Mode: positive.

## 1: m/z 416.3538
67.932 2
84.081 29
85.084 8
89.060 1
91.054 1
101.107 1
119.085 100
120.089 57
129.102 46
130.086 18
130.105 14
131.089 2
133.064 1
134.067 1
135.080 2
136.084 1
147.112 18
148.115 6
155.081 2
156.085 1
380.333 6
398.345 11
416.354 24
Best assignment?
Neutral losses: H2O to 398.345. By mass alone: 147.112 C6H15N2O2+, 129.102 C6H13N2O+, 119.085 C9H11+, 84.081 C5H10N+. Retention time: 1075 s.

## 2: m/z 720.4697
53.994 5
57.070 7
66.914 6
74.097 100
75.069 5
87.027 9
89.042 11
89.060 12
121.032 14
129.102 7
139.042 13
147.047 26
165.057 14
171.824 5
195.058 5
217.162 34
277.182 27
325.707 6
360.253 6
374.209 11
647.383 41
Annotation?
By mass alone: 129.102 C6H13N2O+, 89.060 C4H9O2+, 74.097 C4H12N+, 57.070 C4H9+. Retention time: 1056 s.

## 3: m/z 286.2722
56.050 3 C3H6N+
57.070 10 C4H9+
71.086 11 C5H11+
85.101 9 C6H13+
86.060 2 C4H8NO+
100.075 19 C5H10NO+ loss of C12H26O
104.070 36 C4H10NO2+ loss of C13H26
282.745 2
286.273 100 precursor
Annotation?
Ion C17H36NO2+, likely [M+H]+ of C17H35NO2; structure open. Retention time: 1055 s.
Ranked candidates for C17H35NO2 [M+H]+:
- 4-oxido-4-tridecylmorpholin-4-ium, CCCCCCCCCCCCC[N+]1([O-])CCOCC1 0.10
- not listed 0.90

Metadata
Organism or sample type: Postechiella marina
Mass spectrometer: Q Exactive Plus
Study design: Metabolite extracts of marine bacterial isolates from the Wadden Sea were submitted as reference data for microbeMASST. Each run is a different bacterial isolate, with no treatment comparison.
Preparation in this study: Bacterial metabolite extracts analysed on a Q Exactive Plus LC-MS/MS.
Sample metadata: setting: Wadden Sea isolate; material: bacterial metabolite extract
Project: microbeMASST submission MPI Bremen
MassIVE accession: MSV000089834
